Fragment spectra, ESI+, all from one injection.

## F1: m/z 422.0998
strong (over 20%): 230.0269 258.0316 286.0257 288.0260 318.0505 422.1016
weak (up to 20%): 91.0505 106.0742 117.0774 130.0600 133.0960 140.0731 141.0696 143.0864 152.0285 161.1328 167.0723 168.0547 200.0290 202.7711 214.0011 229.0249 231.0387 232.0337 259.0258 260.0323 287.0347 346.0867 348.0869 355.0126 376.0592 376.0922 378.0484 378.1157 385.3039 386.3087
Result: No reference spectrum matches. Formula candidates: C18H20N3O7S+ (score 0.61, explains 81%). Top candidate: [M+H]+ of C18H19N3O7S. Under C18H20N3O7S+: main product ions: 376.0922 C17H18N3O5S+, 348.0869 C17H18NO5S+, 287.0347 C15H11O4S+, 286.0257 C13H8N3O3S+, 259.0258 C10H11O6S+, 258.0316 C12H8N3O2S+, 231.0387 C11H7N2O4+, 230.0269 C8H8NO7+, 229.0249 C8H9N2O4S+, 214.0011 C4H8NO7S+, 200.0290 C6H6N3O5+, 168.0547 C10H6N3+, 141.0696 C11H9+, 133.0960 C5H13N2O2+, 130.0600 C4H8N3O2+, 91.0505 C2H7N2O2+. RT 205 s.

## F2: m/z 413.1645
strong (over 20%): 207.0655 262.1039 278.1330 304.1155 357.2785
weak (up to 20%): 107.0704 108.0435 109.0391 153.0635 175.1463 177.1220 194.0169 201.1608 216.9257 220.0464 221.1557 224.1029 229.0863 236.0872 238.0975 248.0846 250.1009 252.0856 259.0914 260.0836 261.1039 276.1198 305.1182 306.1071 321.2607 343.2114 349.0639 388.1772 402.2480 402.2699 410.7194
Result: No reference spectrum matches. Formula: undetermined. Small ions: 109.0391 C5H5N2O+, 107.0704 C4H11O3+. RT 233 s.

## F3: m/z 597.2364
strong (over 20%): 407.1148 [C24H17FN2NaO2+] 462.1309 554.1912 [C31H30FNNaO6+ (C2H5N lost)] 597.2353 [precursor]
weak (up to 20%): 147.0429 [C9H7O2+] 175.0851 187.0101 228.0957 264.0745 293.0805 310.1060 345.2130 353.1599 370.1976 372.1191 407.0624 408.1183 426.3800 431.2275 440.1205 440.2077 441.1169 [C24H19FN2NaO4+] 451.1425 463.1637 464.1353 465.1578 466.2045 478.1990 479.7870 490.1531 513.2539 [C32H34FN2O3+ (CHNaO3 lost)] 527.7928 555.1929 558.2570 564.2273 595.2209
Result: Likely formula C33H35FN2O6 ([M+Na]+, ion C33H35FN2NaO6+). Another ion of the same compound would help confirm this. RT 244 s.

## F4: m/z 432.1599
strong (over 20%): 245.0785 [C14H13O4+] 341.1165 432.1595 [precursor]
weak (up to 20%): 123.0229 147.0251 149.0797 197.0750 222.0868 227.0714 233.0695 237.1043 246.0775 253.0657 255.1147 262.0829 263.0704 [C14H12FO4+] 264.0708 267.1204 277.1025 279.1203 305.0981 323.1083 [C23H14FN+•] 323.2722 341.2781 342.1193 414.1529 415.1516 416.3094
Result: Likely formula C26H22FNO4 ([M+H]+, ion C26H23FNO4+). RT 250 s.

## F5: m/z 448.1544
strong (over 20%): 110.0581 120.0428 [C7H6NO+] 123.0223 212.0883 241.0629 269.0637 295.1130 313.1221 [C19H18FO3+] 320.1076 [C20H15FNO2+] 360.1000
weak (up to 20%): 108.0439 124.0247 163.0392 [C6H8FO4+] 165.0700 [C10H10FO+] 184.0623 185.0794 196.0711 197.0761 213.0683 214.0687 [C9H12NO5+] 229.0648 [C14H10FO2+] 234.0945 240.0886 242.0638 270.0634 282.1272 282.1659 290.0989 [C15H16NO5+] 296.1138 310.1195 310.1386 332.1000 338.1165 343.0877 357.2741 361.1031
Result: Tentative composition C26H23FNO5+. This scan alone may not settle the call. RT 257 s.

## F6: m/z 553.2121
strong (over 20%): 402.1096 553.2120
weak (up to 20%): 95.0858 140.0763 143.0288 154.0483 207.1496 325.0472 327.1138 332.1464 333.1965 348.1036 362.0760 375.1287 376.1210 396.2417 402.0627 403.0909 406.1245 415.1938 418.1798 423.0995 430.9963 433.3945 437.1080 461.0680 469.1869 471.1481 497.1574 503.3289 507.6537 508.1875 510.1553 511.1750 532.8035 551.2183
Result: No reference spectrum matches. Formula: undetermined. Neutral losses: CH3NO to 508.1875. Small ions: 95.0858 C7H11+. RT 264 s.

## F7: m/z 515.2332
strong (over 20%): 378.1855 [C24H25FNO2+] 394.1800 [C24H25FNO3+] 473.1862 [C28H26FN2O4+ (C3H6 lost)]
weak (up to 20%): 196.0664 224.0855 229.0984 233.0732 [C17H10F+] 236.0978 249.1022 [C13H14FN2O2+] 250.1059 [C13H16NO4+] 251.1199 [C18H16F+] 277.1008 279.1154 280.0734 292.0774 294.1248 334.1244 336.1364 348.1767 350.1887 351.1939 362.1205 376.1723 379.1228 379.1894 380.1264 395.1819 396.1968 454.1367 455.1753 [C28H24FN2O3+ (C3H8O lost)] 469.2249 [C30H30FN2O2+ (CH2O2 lost)] 470.1365 470.2281 474.1863 497.2234 515.2316 [precursor]
Result: Tentative composition C31H32FN2O4+. RT 281 s.

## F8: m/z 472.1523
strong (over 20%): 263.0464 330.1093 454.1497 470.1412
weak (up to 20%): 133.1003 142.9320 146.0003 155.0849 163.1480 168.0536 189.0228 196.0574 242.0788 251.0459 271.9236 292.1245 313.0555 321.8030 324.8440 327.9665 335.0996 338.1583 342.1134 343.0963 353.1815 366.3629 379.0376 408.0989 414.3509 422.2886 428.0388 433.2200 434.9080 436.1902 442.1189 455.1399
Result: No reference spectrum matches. Formula: undetermined. Small ions: 155.0849 C12H11+, 133.1003 C10H13+. RT 284 s.

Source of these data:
Source: Homo sapiens
MS platform: maXis
Sample: material: feces; clinical group: healthy; method: reverse phase C18, ESI positive, maXis II; extract: methanol-water (1:1)
Data set: twin study
MassIVE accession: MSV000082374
